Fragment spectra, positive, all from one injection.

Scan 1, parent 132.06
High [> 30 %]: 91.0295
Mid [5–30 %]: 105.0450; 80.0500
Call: Unknown. Observed at 0.0 min.

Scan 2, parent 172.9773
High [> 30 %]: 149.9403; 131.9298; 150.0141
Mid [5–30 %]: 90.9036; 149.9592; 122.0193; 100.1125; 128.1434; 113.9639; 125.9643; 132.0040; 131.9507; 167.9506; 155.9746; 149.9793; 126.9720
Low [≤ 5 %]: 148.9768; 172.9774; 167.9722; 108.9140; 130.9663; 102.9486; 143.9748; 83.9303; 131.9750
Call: Reads as inorganic or metal-containing ion. Estimated probability 0.80. Observed at 0.1 min.

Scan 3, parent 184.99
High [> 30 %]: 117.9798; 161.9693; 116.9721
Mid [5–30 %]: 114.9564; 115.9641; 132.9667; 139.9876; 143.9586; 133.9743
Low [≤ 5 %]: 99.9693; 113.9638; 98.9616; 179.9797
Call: Reads as inorganic or metal-containing ion. Estimated probability 0.80. Observed at 0.2 min.

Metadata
Sample origin: Homo sapiens
Acquired on: Q Exactive
Sample: method: Q Exactive; material: feces
Study: AMG SeedGrant
Repository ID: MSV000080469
